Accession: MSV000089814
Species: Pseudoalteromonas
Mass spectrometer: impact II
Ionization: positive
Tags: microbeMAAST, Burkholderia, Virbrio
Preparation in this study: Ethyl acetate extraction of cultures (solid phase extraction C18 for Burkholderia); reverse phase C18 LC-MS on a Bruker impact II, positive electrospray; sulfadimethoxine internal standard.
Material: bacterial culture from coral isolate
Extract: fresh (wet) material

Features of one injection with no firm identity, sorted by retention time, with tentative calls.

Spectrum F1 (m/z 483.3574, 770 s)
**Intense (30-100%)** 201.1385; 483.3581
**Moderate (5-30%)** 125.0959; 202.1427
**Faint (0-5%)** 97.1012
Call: Formula candidates: C30H47N2O3+, score 0.86. If right, neutral C30H46N2O3, [M+H]+. If C30H47N2O3+: fragment formulas: 201.1385 C13H17N2+, 125.0959 C8H13O+, 97.1012 C7H13+. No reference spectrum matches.

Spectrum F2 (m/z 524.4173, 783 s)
**Intense (30-100%)** 86.0965 [C5H12N+]; 524.4166 [C28H54N5O4+ (precursor)]
**Moderate (5-30%)** 70.0649 [C4H8N+]; 112.0872 [C5H10N3+]; 115.0861 [C5H11N2O+]; 116.0709 [C5H10NO2+]; 130.0972 [C5H12N3O+]; 158.0917 [C6H12N3O2+]; 175.1190 [C6H15N4O2+]; 411.3333 [C22H43N4O3+]
**Faint (0-5%)** 72.0805 [C4H10N+]
Call: C28H54N5O4+; most likely C28H53N5O4 as [M+H]+. No structure assigned.
Candidates for C28H53N5O4 [M+H]+, with the chance of each: CCCCCCC=CCCCCCCCC(=O)NC(CCCNC(=N)N)C(=O)NC(C(=O)O)C(C)CC (in silico) 6% | CCCCCCC=CCCCCCCCC(=O)NC(CCCNC(=N)N)C(=O)NC(CC(C)C)C(=O)O (in silico) 5% | other 89%

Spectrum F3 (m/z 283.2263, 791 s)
**Intense (30-100%)** 93.0697 [C7H9+]; 95.0854 [C7H11+]; 139.1118 [C9H15O+]; 265.2162 [C17H29O2+ loss of H2O]
**Moderate (5-30%)** 69.0696 [C5H9+]; 79.0538 [C6H7+]; 81.0698 [C6H9+]; 83.0491 [C5H7O+]; 83.0853 [C6H11+]; 97.0649 [C6H9O+]; 107.0854 [C8H11+]; 109.1010 [C8H13+]; 121.1011 [C9H13+]; 135.1170 [C10H15+]; 219.2108 [C16H27+ loss of CH2O2 + H2O]; 237.2209 [C16H29O+ loss of CH2O2]; 247.2061 [C17H27O+ loss of 2 H2O]; 266.2197
Call: Tentatively the lipid FA 17:2;O (C17H30O3, [M+H]+).

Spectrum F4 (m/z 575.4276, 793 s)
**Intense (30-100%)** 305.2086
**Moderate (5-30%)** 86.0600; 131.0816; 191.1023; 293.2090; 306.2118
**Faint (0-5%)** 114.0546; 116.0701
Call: By mass alone: 131.0816 C5H11N2O2+, 86.0600 C4H8NO+. No confident formula. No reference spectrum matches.

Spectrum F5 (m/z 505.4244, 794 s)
**Intense (30-100%)** 505.4246 [C32H57O4+ (precursor)]
**Moderate (5-30%)** 81.0697 [C6H9+]; 93.0697 [C7H9+]; 95.0852 [C7H11+]; 104.1069; 107.0854 [C8H11+]; 109.1009 [C8H13+]; 119.0855 [C9H11+]; 121.1009 [C9H13+]; 133.1010 [C10H13+]; 135.1168 [C10H15+]; 473.3985 [C31H53O3+ loss of CH4O]
**Faint (0-5%)** 83.0854 [C6H11+]; 105.0697 [C8H9+]; 123.1167 [C9H15+]; 131.0856 [C10H11+]; 145.1011 [C11H13+]; 149.1323 [C11H17+]
Call: Ion formula probably C32H57O4+.

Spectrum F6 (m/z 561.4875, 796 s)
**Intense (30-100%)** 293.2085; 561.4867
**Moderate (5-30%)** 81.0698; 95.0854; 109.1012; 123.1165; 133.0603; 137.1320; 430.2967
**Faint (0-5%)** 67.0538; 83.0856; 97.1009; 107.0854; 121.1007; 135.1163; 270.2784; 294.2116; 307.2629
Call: The ion is C36H65O4+. A better scan would help confirm this.

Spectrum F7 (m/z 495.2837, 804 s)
**Intense (30-100%)** 201.1387 [C13H17N2+]; 477.2740 [C29H37N2O4+ loss of H2O]; 495.2848 [C29H39N2O5+ (precursor)]
**Moderate (5-30%)** 97.1006 [C7H13+]; 107.0493 [C7H7O+]; 109.1007 [C8H13+]; 139.0866 [C7H11N2O+]; 140.0702 [C7H10NO2+]; 145.0648 [C10H9O+]; 158.0816 [C7H12NO3+]; 165.0657 [C8H9N2O2+]; 166.0498 [C8H8NO3+]; 183.0762 [C8H11N2O3+]; 197.1646 [C11H21N2O+]; 227.1412; 229.1578 [C16H21O+]; 478.2772; 493.3991
Call: Ion formula probably C29H39N2O5+.

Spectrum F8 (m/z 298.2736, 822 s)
**Intense (30-100%)** 298.2742 [C18H36NO2+ (precursor)]
**Moderate (5-30%)** 69.0699 [C5H9+]; 79.0542 [C6H7+]; 81.0699 [C6H9+]; 83.0854 [C6H11+]; 93.0703 [C7H9+]; 95.0855 [C7H11+]; 97.1015 [C7H13+]; 107.0857 [C8H11+]; 109.1013 [C8H13+]; 121.1013 [C9H13+]; 135.1167 [C10H15+]; 279.2316; 280.2643 [C18H34NO+ loss of H2O]; 281.2480 [C18H33O2+ loss of NH3]
**Faint (0-5%)** 67.0546 [C5H7+]; 97.0652 [C6H9O+]; 125.0968 [C8H13O+]
Call: Tentatively the lipid NAE 16:1 (C18H35NO2, [M+H]+).

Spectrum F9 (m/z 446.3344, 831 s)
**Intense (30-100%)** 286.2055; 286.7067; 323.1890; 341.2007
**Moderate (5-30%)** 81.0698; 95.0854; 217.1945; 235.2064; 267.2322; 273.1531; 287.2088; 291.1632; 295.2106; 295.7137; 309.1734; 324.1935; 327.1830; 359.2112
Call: By mass alone: 95.0854 C7H11+, 81.0698 C6H9+. No confident formula. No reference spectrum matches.

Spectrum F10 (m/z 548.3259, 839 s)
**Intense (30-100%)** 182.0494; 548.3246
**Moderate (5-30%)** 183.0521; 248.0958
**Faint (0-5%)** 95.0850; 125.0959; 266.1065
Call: Formula candidates: C27H52NO6P2+, score 0.54. If right, neutral C27H51NO6P2, [M+H]+. If C27H52NO6P2+: fragments: 266.1065 C10H22NO3P2+, 125.0959 C8H13O+. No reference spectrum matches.

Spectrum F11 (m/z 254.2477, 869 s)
**Intense (30-100%)** 254.2477 [C16H32NO+ (precursor)]
**Moderate (5-30%)** 69.0695 [C5H9+]; 79.0542 [C6H7+]; 81.0699 [C6H9+]; 83.0854 [C6H11+]; 93.0706 [C7H9+]; 95.0852 [C7H11+]; 97.1008 [C7H13+]; 100.0754 [C5H10NO+]; 109.1006 [C8H13+]; 111.1168 [C8H15+]; 114.0904 [C6H12NO+]; 123.1188; 125.0959 [C8H13O+]; 135.1163 [C10H15+]; 219.2105 [C16H27+ loss of H2O + NH3]; 221.1896; 237.2209 [C16H29O+ loss of NH3]
Call: Tentatively the lipid FA 16:1 amide (C16H31NO, [M+H]+).

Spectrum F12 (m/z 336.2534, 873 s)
**Intense (30-100%)** 220.1697 [C14H22NO+]; 336.2528 [C20H34NO3+ (precursor)]
**Moderate (5-30%)** 85.0646 [C5H9O+]; 94.0649 [C6H8N+]; 178.1237; 221.1726; 252.1952 [C15H26NO2+ loss of C5H8O]; 304.2273 [C19H30NO2+ loss of CH4O]; 334.2722
**Faint (0-5%)** 136.0750
Call: C20H34NO3+; most likely C20H33NO3 as [M+H]+. No structure assigned.

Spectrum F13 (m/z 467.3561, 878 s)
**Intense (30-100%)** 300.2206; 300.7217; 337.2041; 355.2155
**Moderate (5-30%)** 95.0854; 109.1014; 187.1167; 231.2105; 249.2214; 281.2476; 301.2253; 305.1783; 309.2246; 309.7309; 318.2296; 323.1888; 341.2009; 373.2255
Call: By mass alone: 109.1014 C8H13+, 95.0854 C7H11+. No confident formula. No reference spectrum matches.

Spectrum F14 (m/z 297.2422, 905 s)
**Intense (30-100%)** 265.2159 [C17H29O2+ loss of CH4O]
**Moderate (5-30%)** 69.0697 [C5H9+]; 79.0538 [C6H7+]; 81.0699 [C6H9+]; 83.0488 [C5H7O+]; 93.0697 [C7H9+]; 95.0853 [C7H11+]; 107.0852 [C8H11+]; 109.1011 [C8H13+]; 111.0802 [C7H11O+]; 121.1010 [C9H13+]; 123.1165 [C9H15+]; 135.1168 [C10H15+]; 139.1117 [C9H15O+]; 219.2104 [C16H27+ loss of C2H6O3]; 237.2215 [C16H29O+ loss of C2H4O2]; 247.2053 [C17H27O+ loss of CH6O2]; 266.2191
Call: Tentatively the lipid FA 17:2;O methyl ester (C18H32O3, [M+H]+).

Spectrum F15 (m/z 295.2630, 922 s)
**Intense (30-100%)** 81.0699 [C6H9+]; 83.0856 [C6H11+]; 91.0544 [C7H7+]; 93.0699 [C7H9+]; 95.0856 [C7H11+]; 97.1012 [C7H13+]; 107.0857 [C8H11+]; 109.1013 [C8H13+]; 119.0858 [C9H11+]; 121.1011 [C9H13+]; 133.1014 [C10H13+]; 245.2267 [C18H29+ loss of CH6O2]; 263.2371 [C18H31O+ loss of CH4O]
**Moderate (5-30%)** 69.0700 [C5H9+]; 79.0543 [C6H7+]; 105.0701 [C8H9+]; 123.1174 [C9H15+]; 135.1169 [C10H15+]
Call: Tentatively the lipid FA 18:1;O methyl ester (C19H36O3, [M+H-H2O]+).

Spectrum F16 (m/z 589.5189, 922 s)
**Intense (30-100%)** 589.5187 [C38H69O4+ (precursor)]
**Moderate (5-30%)** 81.0699 [C6H9+]; 95.0857 [C7H11+]; 109.1012 [C8H13+]; 121.1011 [C9H13+]; 123.1170 [C9H15+]; 135.1173 [C10H15+]; 137.1326 [C10H17+]
**Faint (0-5%)** 67.0544 [C5H7+]; 83.0857 [C6H11+]; 93.0701 [C7H9+]; 97.1012 [C7H13+]; 107.0859 [C8H11+]; 133.1017 [C10H13+]; 149.1329 [C11H17+]; 151.1478 [C11H19+]; 321.2795 [C21H37O2+]; 557.4938 [C37H65O3+ loss of CH4O]
Call: Ion formula probably C38H69O4+. Another ion of the same compound would help confirm this.

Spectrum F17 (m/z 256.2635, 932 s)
**Intense (30-100%)** 256.2631 [C16H34NO+ (precursor)]
**Moderate (5-30%)** 83.0855 [C6H11+]; 88.0757 [C4H10NO+]; 102.0915 [C5H12NO+]; 219.2110
**Faint (0-5%)** 69.0699 [C5H9+]; 74.0600 [C3H8NO+]; 81.0696 [C6H9+]; 95.0851 [C7H11+]; 97.0647 [C6H9O+]; 97.1015 [C7H13+]; 107.0857 [C8H11+]; 116.1068 [C6H14NO+]; 121.1008 [C9H13+]; 135.1165 [C10H15+]; 149.1319; 163.1479; 237.2216
Call: Likely Palmitamide, CCCCCCCCCCCCCCCC(N)=O or a close isomer (C16H33NO, [M+H]+).
Candidates for C16H33NO [M+H]+, with the chance of each: Palmitamide, CCCCCCCCCCCCCCCC(N)=O 48% | other 52%

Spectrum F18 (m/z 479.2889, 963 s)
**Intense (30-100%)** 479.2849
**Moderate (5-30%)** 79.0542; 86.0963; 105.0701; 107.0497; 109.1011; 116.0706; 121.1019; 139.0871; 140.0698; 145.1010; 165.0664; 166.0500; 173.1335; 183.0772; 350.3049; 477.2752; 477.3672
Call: By mass alone: 145.1010 C11H13+, 139.0871 C7H11N2O+, 116.0706 C5H10NO2+, 109.1011 C8H13+, 107.0497 C7H7O+, 105.0701 C8H9+, 86.0963 C5H12N+, 79.0542 C6H7+. Commonly read as 86.0963 (leucine or isoleucine immonium), though other structures fit. No confident formula. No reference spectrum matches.

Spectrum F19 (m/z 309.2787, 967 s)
**Intense (30-100%)** 81.0700 [C6H9+]; 83.0857 [C6H11+]; 91.0541 [C7H7+]; 95.0855 [C7H11+]; 97.1013 [C7H13+]; 109.1012 [C8H13+]; 133.1011 [C10H13+]; 259.2417 [C19H31+ loss of CH6O2]; 277.2523 [C19H33O+ loss of CH4O]
**Moderate (5-30%)** 93.0700 [C7H9+]; 107.0857 [C8H11+]; 111.1169 [C8H15+]; 119.0859 [C9H11+]; 121.1015 [C9H13+]; 123.1170 [C9H15+]; 135.1169 [C10H15+]; 161.1327 [C12H17+]; 278.2557
Call: Tentatively the lipid FA 19:2 methyl ester (C20H36O2, [M+H]+).

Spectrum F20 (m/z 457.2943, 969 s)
**Intense (30-100%)** 197.0807 [C10H13O4+]
**Moderate (5-30%)** 81.0698 [C6H9+]; 93.0702 [C7H9+]; 95.0856 [C7H11+]; 107.0856 [C8H11+]; 109.1008 [C8H13+]; 119.0861 [C9H11+]; 121.1013 [C9H13+]; 133.1004 [C10H13+]; 135.1167 [C10H15+]; 154.0618; 164.0165; 169.0853 [C9H13O3+]; 198.0844; 231.1011 [C14H15O3+]; 237.1126 [C13H17O4+]; 263.1271 [C15H19O4+]; 457.2933 [C28H41O5+ (precursor)]
Call: Ion formula probably C28H41O5+. Another ion of the same compound would help confirm this.

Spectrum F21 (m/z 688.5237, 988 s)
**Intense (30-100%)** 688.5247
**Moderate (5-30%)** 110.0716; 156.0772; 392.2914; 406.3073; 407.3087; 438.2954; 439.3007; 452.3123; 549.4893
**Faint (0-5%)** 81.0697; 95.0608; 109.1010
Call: By mass alone: 109.1010 C8H13+, 95.0608 C5H7N2+, 81.0697 C6H9+. No confident formula. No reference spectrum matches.

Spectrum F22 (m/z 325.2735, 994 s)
**Intense (30-100%)** 293.2473 [C19H33O2+ loss of CH4O]
**Moderate (5-30%)** 69.0702 [C5H9+]; 79.0546 [C6H7+]; 81.0698 [C6H9+]; 83.0490 [C5H7O+]; 93.0702 [C7H9+]; 95.0855 [C7H11+]; 97.0646 [C6H9O+]; 107.0850 [C8H11+]; 109.1006 [C8H13+]; 121.1012 [C9H13+]; 123.1170 [C9H15+]; 135.1165 [C10H15+]; 139.1114 [C9H15O+]; 265.2527 [C18H33O+ loss of C2H4O2]; 275.2354 [C19H31O+ loss of CH6O2]; 294.2500; 325.2748 [C20H37O3+ (precursor)]
Call: C20H37O3+; most likely C20H36O3 as [M+H]+. No structure assigned.
Candidates for C20H36O3 [M+H]+, with the chance of each: 2-dodecyl-5-(2-methoxyethyl)-2-methylfuran-3(2H)-one, CCCCCCCCCCCCC1(C)OC(CCOC)=CC1=O 7% | other 93%

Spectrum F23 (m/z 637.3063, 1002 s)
**Intense (30-100%)** 337.0238 [C11H15O8P2+]; 393.0865 [C15H23O8P2+]; 637.3043 [C33H51O8P2+ (precursor)]
**Moderate (5-30%)** 147.1169 [C11H15+]; 239.0463 [C11H12O4P+]; 338.0275; 394.0912; 469.1179 [C21H27O8P2+]; 525.1815 [C25H35O8P2+]; 581.2422 [C29H43O8P2+ loss of C4H8]; 582.2462
**Faint (0-5%)** 83.0495 [C5H7O+]; 163.0158 [C5H8O4P+]; 189.1644; 227.0474 [C10H12O4P+]; 260.9928; 295.1090 [C15H20O4P+]; 526.1851
Call: Ion formula probably C33H51O8P2+.
Candidates for C33H50O8P2 [M+H]+, with the chance of each: CC(C)(C)c1ccc(OP2(=O)OCC3(CO2)COP(=O)(Oc2ccc(C(C)(C)C)cc2C(C)(C)C)OC3)c(C(C)(C)C)c1 47% | other 53%

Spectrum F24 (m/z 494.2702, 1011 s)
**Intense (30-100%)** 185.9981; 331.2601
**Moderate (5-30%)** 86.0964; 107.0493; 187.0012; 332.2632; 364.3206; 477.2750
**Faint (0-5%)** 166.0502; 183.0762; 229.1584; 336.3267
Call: By mass alone: 107.0493 C7H7O+, 86.0964 C5H12N+. No confident formula. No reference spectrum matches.

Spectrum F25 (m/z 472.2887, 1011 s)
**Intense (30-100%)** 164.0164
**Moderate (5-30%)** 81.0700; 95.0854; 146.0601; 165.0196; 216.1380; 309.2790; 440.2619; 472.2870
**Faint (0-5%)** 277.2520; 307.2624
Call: By mass alone: 95.0854 C7H11+, 81.0700 C6H9+. No confident formula. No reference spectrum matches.
